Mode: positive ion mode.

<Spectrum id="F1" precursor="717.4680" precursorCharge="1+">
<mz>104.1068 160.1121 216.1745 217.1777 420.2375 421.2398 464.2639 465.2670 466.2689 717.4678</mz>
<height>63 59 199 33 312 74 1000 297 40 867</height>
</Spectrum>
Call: Fragments with one fitting formula: 160.1121 C11H14N+, 104.1068 C5H14NO+. Formula: undetermined. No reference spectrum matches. Retention 7.9 min.

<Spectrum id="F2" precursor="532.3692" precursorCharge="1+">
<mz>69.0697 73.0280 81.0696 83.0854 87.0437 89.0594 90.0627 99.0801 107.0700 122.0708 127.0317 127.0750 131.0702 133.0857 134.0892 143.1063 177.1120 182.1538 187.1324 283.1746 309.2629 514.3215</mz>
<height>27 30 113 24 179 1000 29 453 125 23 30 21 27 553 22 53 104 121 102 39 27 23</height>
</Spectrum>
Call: Fragments with one fitting formula: 143.1063 C8H15O2+, 133.0857 C6H13O3+, 107.0700 C4H11O3+, 99.0801 C6H11O+, 89.0594 C4H9O2+, 87.0437 C4H7O2+, 81.0696 C6H9+. Commonly read as 133.0857 (polyethylene glycol unit), 89.0594 (polyethylene glycol unit), though other structures fit. Formula: undetermined. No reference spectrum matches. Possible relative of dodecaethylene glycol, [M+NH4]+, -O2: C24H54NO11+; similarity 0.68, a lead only. Retention 7.9 min.

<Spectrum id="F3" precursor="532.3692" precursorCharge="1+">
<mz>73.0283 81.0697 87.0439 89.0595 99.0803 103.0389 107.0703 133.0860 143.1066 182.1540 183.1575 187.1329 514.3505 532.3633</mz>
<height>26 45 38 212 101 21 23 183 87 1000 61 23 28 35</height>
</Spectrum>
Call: Fragments with one fitting formula: 143.1066 C8H15O2+, 133.0860 C6H13O3+, 99.0803 C6H11O+, 89.0595 C4H9O2+. Commonly read as 133.0860 (polyethylene glycol unit), 89.0595 (polyethylene glycol unit), though other structures fit. Formula: undetermined. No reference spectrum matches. Retention 8.0 min.

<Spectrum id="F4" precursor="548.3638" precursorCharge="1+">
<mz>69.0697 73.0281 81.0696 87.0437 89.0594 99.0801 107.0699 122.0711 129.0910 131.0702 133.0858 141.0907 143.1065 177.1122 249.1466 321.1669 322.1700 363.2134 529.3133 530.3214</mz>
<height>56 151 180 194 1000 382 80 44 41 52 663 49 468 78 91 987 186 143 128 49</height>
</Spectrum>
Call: C24H54NO12+; most likely C24H50O12 as [M+NH4]+. No structure assigned. Confidence 0.90. Retention 8.1 min.
Possible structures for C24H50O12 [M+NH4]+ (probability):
0.11 CCC(COCCOCCOCCO)(COCCOCCOCCO)COCCOCCOCCO
0.05 CCC(O)COCCOCCOCCOCCOCCOCCOCCOCCOCCOCCO
0.04 OCCOCCOCCOCCOCCOCCCCC(O)COCCOCCOCCOCCO (in silico)
0.03 OCCOCCOCCOCCOCCOCCCCOCCOCCOCCOCCOCCO (in silico)
0.77 none of these
Assigned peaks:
69.0697 C5H9+
73.0281 C3H5O2+
81.0696 C6H9+
87.0437 C4H7O2+
89.0594 C4H9O2+
99.0801 C6H11O+
107.0699 C4H11O3+
129.0910 C7H13O2+
131.0702 C6H11O3+
133.0858 C6H13O3+
141.0907 C8H13O2+
143.1065 C8H15O2+
177.1122 C8H17O4+

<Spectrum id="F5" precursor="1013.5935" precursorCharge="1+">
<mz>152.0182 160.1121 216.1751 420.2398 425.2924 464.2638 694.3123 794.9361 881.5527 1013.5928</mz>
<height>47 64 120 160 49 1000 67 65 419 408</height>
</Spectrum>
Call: Precursor loses C5H8O4 to 881.5527. Fragments with one fitting formula: 160.1121 C11H14N+. Formula: undetermined. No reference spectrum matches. Retention 9.0 min.

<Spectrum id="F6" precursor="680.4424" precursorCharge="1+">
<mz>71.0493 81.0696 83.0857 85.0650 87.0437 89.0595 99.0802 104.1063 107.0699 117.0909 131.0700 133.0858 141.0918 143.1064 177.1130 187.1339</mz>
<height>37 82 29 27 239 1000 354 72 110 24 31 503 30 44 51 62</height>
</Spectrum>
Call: Tentatively OCCOCCOCCOCCOCCOCCOCCCCOCCOCCOCCOCCOCCOCCOCCO or a related isomer (C30H62O15, [M+NH4]+). Likely class: Organooxygen compounds. Confidence 0.51. Retention 9.0 min.
Possible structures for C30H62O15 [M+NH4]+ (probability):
0.30 CCOCCOCCOCCOCCOCCOCCOCCOCCOCCOCCOCCOCCOCCOCCO
0.17 OCCOCCOCCOCCOCCOCCOCCCCOCCOCCOCCOCCOCCOCCOCCO
0.53 none of these
Assigned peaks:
81.0696 C6H9+
87.0437 C4H7O2+
89.0595 C4H9O2+
99.0802 C6H11O+
107.0699 C4H11O3+
133.0858 C6H13O3+
143.1064 C8H15O2+

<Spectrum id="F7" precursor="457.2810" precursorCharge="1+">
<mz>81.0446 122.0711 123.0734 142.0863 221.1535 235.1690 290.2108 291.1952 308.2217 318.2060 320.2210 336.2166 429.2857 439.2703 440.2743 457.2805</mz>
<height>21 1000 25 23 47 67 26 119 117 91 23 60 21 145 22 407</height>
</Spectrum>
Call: Best ion formula, uncertain: C25H37N4O4+. Confidence 0.77. Retention 9.2 min.
Assigned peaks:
122.0711 C6H8N3+
221.1535 C14H21O2+
235.1690 C15H23O2+
291.1952 C18H27O3+
308.2217 C18H30NO3+
318.2060 C19H28NO3+
336.2166 C19H30NO4+
439.2703 C25H35N4O3+
457.2805 C25H37N4O4+ precursor

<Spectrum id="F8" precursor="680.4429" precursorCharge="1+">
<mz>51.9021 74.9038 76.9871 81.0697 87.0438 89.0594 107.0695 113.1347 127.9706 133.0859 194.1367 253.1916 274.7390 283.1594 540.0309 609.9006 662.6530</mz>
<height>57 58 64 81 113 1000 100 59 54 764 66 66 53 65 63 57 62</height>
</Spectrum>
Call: Tentatively OCCOCCOCCOCCOCCOCCOCCCCOCCOCCOCCOCCOCCOCCOCCO or a related isomer (C30H62O15, [M+NH4]+). Likely class: Organooxygen compounds. Confidence 0.51. Retention 9.3 min.
Possible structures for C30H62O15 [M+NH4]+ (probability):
0.30 CCOCCOCCOCCOCCOCCOCCOCCOCCOCCOCCOCCOCCOCCOCCO
0.17 OCCOCCOCCOCCOCCOCCOCCCCOCCOCCOCCOCCOCCOCCOCCO
0.53 none of these
Assigned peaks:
76.9871 CHO4+
81.0697 C6H9+
87.0438 C4H7O2+
89.0594 C4H9O2+
107.0695 C4H11O3+
133.0859 C6H13O3+

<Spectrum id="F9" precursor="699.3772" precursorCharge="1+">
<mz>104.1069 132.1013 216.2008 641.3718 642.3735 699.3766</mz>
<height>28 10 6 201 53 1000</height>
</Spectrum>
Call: Candidate ion formulas, none certain: C43H50F3N2O3+, score 0.88. The first would be C43H49F3N2O3 as [M+H]+. If C43H50F3N2O3+: peaks explained: 641.3718 C41H48F3N2O+, 132.1013 C6H14NO2+, 104.1069 C5H14NO+. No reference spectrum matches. Retention 9.3 min.

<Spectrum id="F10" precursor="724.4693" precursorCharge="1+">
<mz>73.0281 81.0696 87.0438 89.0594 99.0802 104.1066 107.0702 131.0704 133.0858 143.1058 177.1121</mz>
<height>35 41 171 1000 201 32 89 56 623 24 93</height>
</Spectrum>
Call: Best ion formula, uncertain: C32H70NO16+. Confidence 0.59. Retention 9.4 min.
Possible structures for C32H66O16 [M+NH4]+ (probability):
0.11 OCCOCCOCCOCCOCCOCCOCCOCCCCOCCOCCOCCOCCOCCOCCOCCO (in silico)
0.04 CCOCCOCCOCCOCCOCCOCCOCCOCCOCCOCCOCCOCCOCCOCCOCCO
0.85 none of these
Assigned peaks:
81.0696 C6H9+
87.0438 C4H7O2+
89.0594 C4H9O2+
99.0802 C6H11O+
107.0702 C4H11O3+
131.0704 C6H11O3+
133.0858 C6H13O3+
177.1121 C8H17O4+

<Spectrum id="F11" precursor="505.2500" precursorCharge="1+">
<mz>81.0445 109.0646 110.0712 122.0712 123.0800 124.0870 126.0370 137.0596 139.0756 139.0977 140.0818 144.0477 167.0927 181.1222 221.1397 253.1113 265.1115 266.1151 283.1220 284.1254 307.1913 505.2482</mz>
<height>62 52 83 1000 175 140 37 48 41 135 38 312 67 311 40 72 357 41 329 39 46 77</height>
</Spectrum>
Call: Fragments with one fitting formula: 167.0927 C7H11N4O+, 139.0977 C6H11N4+, 124.0870 C6H10N3+, 123.0800 C8H11O+, 122.0712 C6H8N3+, 110.0712 C5H8N3+, 109.0646 C7H9O+, 81.0445 C4H5N2+. Formula: undetermined. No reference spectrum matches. Retention 9.4 min.

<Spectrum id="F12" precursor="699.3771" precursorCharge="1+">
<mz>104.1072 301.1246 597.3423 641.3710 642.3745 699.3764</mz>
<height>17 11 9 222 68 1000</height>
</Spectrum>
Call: C30H60NaO16+; most likely C30H60O16 as [M+Na]+. No structure assigned. Another ion of the same compound would help confirm this. Confidence 0.72. Retention 9.4 min.
Assigned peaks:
301.1246 C12H22NaO7+
641.3710 C28H58NaO14+
699.3764 C30H60NaO16+ precursor

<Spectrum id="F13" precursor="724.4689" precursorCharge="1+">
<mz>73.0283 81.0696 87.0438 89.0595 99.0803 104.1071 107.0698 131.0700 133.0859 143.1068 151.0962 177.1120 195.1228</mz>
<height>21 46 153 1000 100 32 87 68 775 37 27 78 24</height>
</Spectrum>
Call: Best ion formula, uncertain: C32H70NO16+. Confidence 0.59. Retention 9.5 min.
Possible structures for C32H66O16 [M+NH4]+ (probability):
0.11 OCCOCCOCCOCCOCCOCCOCCOCCCCOCCOCCOCCOCCOCCOCCOCCO (in silico)
0.04 CCOCCOCCOCCOCCOCCOCCOCCOCCOCCOCCOCCOCCOCCOCCOCCO
0.85 none of these
Assigned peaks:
81.0696 C6H9+
87.0438 C4H7O2+
89.0595 C4H9O2+
99.0803 C6H11O+
107.0698 C4H11O3+
131.0700 C6H11O3+
133.0859 C6H13O3+
177.1120 C8H17O4+

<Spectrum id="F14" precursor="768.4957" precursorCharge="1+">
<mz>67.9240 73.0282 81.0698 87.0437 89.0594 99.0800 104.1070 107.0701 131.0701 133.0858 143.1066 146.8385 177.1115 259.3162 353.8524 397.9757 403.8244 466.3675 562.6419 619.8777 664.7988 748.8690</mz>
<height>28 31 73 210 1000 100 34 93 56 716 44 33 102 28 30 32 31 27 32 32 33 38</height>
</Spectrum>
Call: C34H74NO17+; most likely C34H70O17 as [M+NH4]+. No structure assigned. Confidence 0.89. Retention 9.7 min.
Possible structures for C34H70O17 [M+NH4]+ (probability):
0.07 CCC(CO)(COCCOCCOCCOCCOCCOCCOCCO)COCCOCCOCCOCCOCCOCCOCCO (in silico)
0.04 CCC(COCCOCCOCCOCCO)(COCCOCCOCCOCCOCCO)COCCOCCOCCOCCOCCO (in silico)
0.89 none of these
Assigned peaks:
81.0698 C6H9+
87.0437 C4H7O2+
89.0594 C4H9O2+
99.0800 C6H11O+
107.0701 C4H11O3+
131.0701 C6H11O3+
133.0858 C6H13O3+
143.1066 C8H15O2+
177.1115 C8H17O4+

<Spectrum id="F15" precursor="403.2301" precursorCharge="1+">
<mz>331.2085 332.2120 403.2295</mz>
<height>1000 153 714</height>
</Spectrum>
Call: C18H36NaO8+; most likely C18H36O8 as [M+Na]+. No structure assigned. Confidence 0.85. Retention 10.2 min.
Possible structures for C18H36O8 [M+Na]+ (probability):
0.30 CC(O)COC(C)COC(C)COC(C)COC(C)COCCC(=O)O
0.12 CCC(C)COCCOCCOCCOCCOCCOCCC(=O)O
0.03 CC(O)COC(C)COC(C)COC(C)COC(C)COC(C)C(=O)O (in silico)
0.55 none of these
Assigned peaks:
331.2085 C15H32NaO6+
403.2295 C18H36NaO8+ precursor

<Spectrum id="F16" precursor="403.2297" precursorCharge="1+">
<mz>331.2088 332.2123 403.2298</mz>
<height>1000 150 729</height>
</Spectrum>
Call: C18H36NaO8+; most likely C18H36O8 as [M+Na]+. No structure assigned. Confidence 0.85. Retention 10.2 min.
Possible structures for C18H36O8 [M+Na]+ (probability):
0.30 CC(O)COC(C)COC(C)COC(C)COC(C)COCCC(=O)O
0.12 CCC(C)COCCOCCOCCOCCOCCOCCC(=O)O
0.03 CC(O)COC(C)COC(C)COC(C)COC(C)COC(C)C(=O)O (in silico)
0.55 none of these
Assigned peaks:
331.2088 C15H32NaO6+
403.2298 C18H36NaO8+ precursor

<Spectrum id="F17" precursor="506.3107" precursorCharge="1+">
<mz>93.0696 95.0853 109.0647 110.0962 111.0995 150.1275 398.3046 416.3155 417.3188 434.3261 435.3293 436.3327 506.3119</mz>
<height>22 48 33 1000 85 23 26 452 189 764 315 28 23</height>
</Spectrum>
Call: Best ion formula, uncertain: C28H44NO7+. Confidence 0.68. Retention 10.2 min.
Assigned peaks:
95.0853 C7H11+
110.0962 C7H12N+
416.3155 C26H42NO3+
434.3261 C26H44NO4+
506.3119 C28H44NO7+ precursor

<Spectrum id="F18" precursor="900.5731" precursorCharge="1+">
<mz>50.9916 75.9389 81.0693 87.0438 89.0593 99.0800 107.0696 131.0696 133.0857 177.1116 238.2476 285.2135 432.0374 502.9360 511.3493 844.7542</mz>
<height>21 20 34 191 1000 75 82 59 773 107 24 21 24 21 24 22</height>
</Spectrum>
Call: Best ion formula, uncertain: C40H86NO20+. Confidence 0.51. Retention 10.3 min.
Assigned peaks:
87.0438 C4H7O2+
89.0593 C4H9O2+
99.0800 C6H11O+
107.0696 C4H11O3+
131.0696 C6H11O3+
133.0857 C6H13O3+
177.1116 C8H17O4+

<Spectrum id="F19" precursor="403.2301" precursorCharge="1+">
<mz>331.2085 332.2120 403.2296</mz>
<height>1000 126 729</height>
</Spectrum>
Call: C18H36NaO8+; most likely C18H36O8 as [M+Na]+. No structure assigned. Confidence 0.85. Retention 10.3 min.
Possible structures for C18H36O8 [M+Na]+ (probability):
0.30 CC(O)COC(C)COC(C)COC(C)COC(C)COCCC(=O)O
0.12 CCC(C)COCCOCCOCCOCCOCCOCCC(=O)O
0.03 CC(O)COC(C)COC(C)COC(C)COC(C)COC(C)C(=O)O (in silico)
0.55 none of these
Assigned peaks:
331.2085 C15H32NaO6+
403.2296 C18H36NaO8+ precursor

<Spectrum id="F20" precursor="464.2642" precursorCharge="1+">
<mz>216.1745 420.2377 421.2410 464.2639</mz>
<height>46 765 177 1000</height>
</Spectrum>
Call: Candidate ion formulas, none certain: C25H38NO7+, score 0.60. If C25H38NO7+: fragment formulas: 420.2377 C23H34NO6+, 216.1745 C15H22N+. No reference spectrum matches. Retention 10.8 min.

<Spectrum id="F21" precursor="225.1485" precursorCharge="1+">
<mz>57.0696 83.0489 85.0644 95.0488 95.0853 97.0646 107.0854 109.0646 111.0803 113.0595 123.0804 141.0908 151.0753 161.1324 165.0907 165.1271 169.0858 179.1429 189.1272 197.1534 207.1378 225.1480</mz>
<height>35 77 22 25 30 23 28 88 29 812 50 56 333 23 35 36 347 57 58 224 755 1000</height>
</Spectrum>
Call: C13H21O3+; most likely C13H20O3 as [M+H]+. No structure assigned. This scan alone may not settle the call. Confidence 0.87. Retention 11.2 min.
Assigned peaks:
57.0696 C4H9+
83.0489 C5H7O+
109.0646 C7H9O+
113.0595 C6H9O2+
123.0804 C8H11O+
141.0908 C8H13O2+
151.0753 C9H11O2+
165.0907 C10H13O2+
165.1271 C11H17O+
169.0858 C9H13O3+
179.1429 C12H19O+
189.1272 C13H17O+
197.1534 C12H21O2+
207.1378 C13H19O2+
225.1480 C13H21O3+ precursor

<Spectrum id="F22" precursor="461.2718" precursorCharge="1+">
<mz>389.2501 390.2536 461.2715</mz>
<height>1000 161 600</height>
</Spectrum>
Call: C21H42NaO9+; most likely C21H42O9 as [M+Na]+. No structure assigned. Confidence 0.78. Retention 11.6 min.
Possible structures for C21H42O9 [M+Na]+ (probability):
0.24 CC(O)COC(C)COC(C)COC(C)COC(C)COC(C)COCCC(=O)O
0.11 CC(O)COC(C)COC(C)COC(C)COC(C)COC(C)COC(C)C(=O)O (in silico)
0.65 none of these
Assigned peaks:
389.2501 C18H38NaO7+
461.2715 C21H42NaO9+ precursor

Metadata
Organism: Ostreopsis
Instrument: LTQ Orbitrap Elite
Study design: Non-targeted LC-MS/MS of the exometabolome of an Ostreopsis dinoflagellate culture. Supernatant was extracted on PPL cartridges at pH 2 and pH 8 and compared with blanks and a palytoxin standard.
Run details: material: culture supernatant; extract: PPL solid phase extraction at pH 8
Title: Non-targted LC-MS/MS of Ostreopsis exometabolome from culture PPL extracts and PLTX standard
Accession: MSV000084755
